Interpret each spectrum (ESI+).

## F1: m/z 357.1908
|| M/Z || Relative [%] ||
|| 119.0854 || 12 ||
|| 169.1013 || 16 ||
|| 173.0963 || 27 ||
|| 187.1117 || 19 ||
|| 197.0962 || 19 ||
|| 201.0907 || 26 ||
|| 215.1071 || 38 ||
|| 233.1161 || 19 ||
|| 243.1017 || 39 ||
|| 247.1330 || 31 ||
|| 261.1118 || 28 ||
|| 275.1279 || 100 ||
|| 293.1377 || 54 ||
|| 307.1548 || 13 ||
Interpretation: Ion C18H29O7+, likely [M+H]+ of C18H28O7; structure open. Retention time: 8.4 min.
Fragment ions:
  119.0854 C9H11+
  169.1013 C13H13+ (C5H16O7 lost)
  173.0963 C12H13O+ (C6H16O6 lost)
  187.1117 C13H15O+ (C5H14O6 lost)
  243.1017 C15H15O3+ (C3H14O4 lost)
  247.1330 C15H19O3+ (C3H10O4 lost)
  261.1118 C15H17O4+ (C3H12O3 lost)
  275.1279 C16H19O4+ (C2H10O3 lost)
  293.1377 C16H21O5+ (C2H8O2 lost)
  307.1548 C17H23O5+ (CH6O2 lost)

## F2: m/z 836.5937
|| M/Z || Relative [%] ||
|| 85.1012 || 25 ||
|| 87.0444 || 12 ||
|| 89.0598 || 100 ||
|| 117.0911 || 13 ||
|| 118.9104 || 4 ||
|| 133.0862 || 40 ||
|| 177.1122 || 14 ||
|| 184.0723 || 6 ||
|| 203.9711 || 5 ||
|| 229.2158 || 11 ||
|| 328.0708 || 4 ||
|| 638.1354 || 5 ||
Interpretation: [M+NH4]+ of C40H82O16; a weak lead is CCCCCCCCCCOCCOCCOCCOCCOCCOCCOCCOCCOCCOCCOCCOCCOCCOCCOCCO or something close to it. Likely class: Organooxygen compounds. Retention time: 10.2 min.
Candidates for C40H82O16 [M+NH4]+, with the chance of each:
  CCCCCCCCCCOCCOCCOCCOCCOCCOCCOCCOCCOCCOCCOCCOCCOCCOCCOCCO (43%)
  something else (57%)
Fragment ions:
  85.1012 C6H13+
  87.0444 C4H7O2+
  89.0598 C4H9O2+
  117.0911 C6H13O2+
  133.0862 C6H13O3+
  177.1122 C8H17O4+
  229.2158 C14H29O2+

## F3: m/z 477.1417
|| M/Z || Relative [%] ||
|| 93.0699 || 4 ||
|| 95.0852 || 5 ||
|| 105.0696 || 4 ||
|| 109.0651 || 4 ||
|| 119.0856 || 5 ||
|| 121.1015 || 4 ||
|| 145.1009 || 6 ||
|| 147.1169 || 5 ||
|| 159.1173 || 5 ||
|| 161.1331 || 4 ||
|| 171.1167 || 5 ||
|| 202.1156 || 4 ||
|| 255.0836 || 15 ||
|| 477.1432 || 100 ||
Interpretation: Small ions: 171.1167 C13H15+, 161.1331 C12H17+, 159.1173 C12H15+, 147.1169 C11H15+, 145.1009 C11H13+, 121.1015 C9H13+, 119.0856 C9H11+, 109.0651 C7H9O+, 105.0696 C8H9+, 95.0852 C7H11+, 93.0699 C7H9+. Retention time: 10.6 min.

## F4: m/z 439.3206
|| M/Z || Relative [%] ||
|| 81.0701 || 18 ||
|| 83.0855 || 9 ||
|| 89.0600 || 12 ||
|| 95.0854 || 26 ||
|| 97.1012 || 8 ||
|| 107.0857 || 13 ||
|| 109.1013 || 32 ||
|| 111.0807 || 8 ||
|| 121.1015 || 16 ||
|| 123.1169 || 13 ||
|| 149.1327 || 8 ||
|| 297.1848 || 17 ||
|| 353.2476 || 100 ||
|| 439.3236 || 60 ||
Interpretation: Ion formula probably C29H43O3+. Retention time: 11.2 min.
Fragment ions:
  81.0701 C6H9+
  83.0855 C6H11+
  95.0854 C7H11+
  97.1012 C7H13+
  107.0857 C8H11+
  109.1013 C8H13+
  111.0807 C7H11O+
  121.1015 C9H13+
  123.1169 C9H15+
  149.1327 C11H17+
  297.1848 C20H25O2+ (C9H18O lost)
  353.2476 C24H33O2+ (C5H10O lost)
  439.3236 precursor

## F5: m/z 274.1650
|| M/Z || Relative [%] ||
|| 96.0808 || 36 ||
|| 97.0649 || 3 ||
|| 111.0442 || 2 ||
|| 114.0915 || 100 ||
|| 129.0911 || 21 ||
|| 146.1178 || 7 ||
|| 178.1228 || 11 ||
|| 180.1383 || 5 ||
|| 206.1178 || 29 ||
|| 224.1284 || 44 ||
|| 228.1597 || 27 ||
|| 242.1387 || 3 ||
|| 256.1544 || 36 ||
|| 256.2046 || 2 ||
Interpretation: [M+H]+ of C13H23NO5; best candidate, uncertain: 6-[(6-methoxy-6-oxohexyl)amino]-6-oxohexanoic acid, COC(=O)CCCCCNC(=O)CCCCC(=O)O. Likely class: Fatty Acyls. Retention time: 4.9 min.
Candidates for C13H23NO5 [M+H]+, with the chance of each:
  6-[(6-methoxy-6-oxohexyl)amino]-6-oxohexanoic acid, COC(=O)CCCCCNC(=O)CCCCC(=O)O (67%)
  something else (33%)
Fragment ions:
  96.0808 C6H10N+ (C7H14O5 lost)
  114.0915 C6H12NO+ (C7H12O4 lost)
  129.0911 C7H13O2+ (C6H11NO3 lost)
  146.1178 C7H16NO2+ (C6H8O3 lost)
  178.1228 C11H16NO+ (C2H8O4 lost)
  180.1383 C11H18NO+ (C2H6O4 lost)
  206.1178 C12H16NO2+ (CH8O3 lost)
  224.1284 C12H18NO3+ (CH6O2 lost)
  228.1597 C12H22NO3+ (CH2O2 lost)
  256.1544 C13H22NO4+ (H2O lost)

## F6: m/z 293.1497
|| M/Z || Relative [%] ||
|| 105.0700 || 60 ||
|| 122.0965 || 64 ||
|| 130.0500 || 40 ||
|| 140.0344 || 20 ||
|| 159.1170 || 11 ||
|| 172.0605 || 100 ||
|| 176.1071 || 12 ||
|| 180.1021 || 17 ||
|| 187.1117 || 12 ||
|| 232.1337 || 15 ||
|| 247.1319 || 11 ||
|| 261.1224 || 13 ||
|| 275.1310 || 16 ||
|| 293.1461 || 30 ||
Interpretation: Ion C15H21N2O4+, likely [M+H]+ of C15H20N2O4; structure open. Retention time: 5.4 min.
Fragment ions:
  105.0700 C8H9+ (C7H12N2O4 lost)
  122.0965 C8H12N+ (C7H9NO4 lost)
  130.0500 C5H8NO3+ (C10H13NO lost)
  140.0344 C6H6NO3+ (C9H15NO lost)
  159.1170 C12H15+ (C3H6N2O4 lost)
  172.0605 C7H10NO4+ (C8H11N lost)
  176.1071 C11H14NO+ (C4H7NO3 lost)
  180.1021 C10H14NO2+ (C5H7NO2 lost)
  187.1117 C13H15O+ (C2H6N2O3 lost)
  232.1337 C14H18NO2+ (CH3NO2 lost)

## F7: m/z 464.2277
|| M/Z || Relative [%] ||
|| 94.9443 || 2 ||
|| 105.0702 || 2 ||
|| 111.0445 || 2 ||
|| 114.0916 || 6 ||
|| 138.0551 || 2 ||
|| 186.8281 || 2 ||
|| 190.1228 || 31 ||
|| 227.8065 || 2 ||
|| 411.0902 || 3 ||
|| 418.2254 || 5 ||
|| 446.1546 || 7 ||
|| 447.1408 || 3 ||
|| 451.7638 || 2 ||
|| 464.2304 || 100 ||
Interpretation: Candidate ion formulas, none certain: C24H34NO8+, score 0.65. Under C24H34NO8+: fragments: 190.1228 C12H16NO+, 138.0551 C7H8NO2+, 114.0916 C6H12NO+, 111.0445 C6H7O2+, 105.0702 C8H9+. Retention time: 2.6 min.

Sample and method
Source given for the study: environmental samples
MS platform: Q Exactive
Sample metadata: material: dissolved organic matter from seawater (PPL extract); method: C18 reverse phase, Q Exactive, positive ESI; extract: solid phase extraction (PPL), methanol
Project: Lab ETNP 2017 and 2018
Keywords: DOM, marine metabolomes
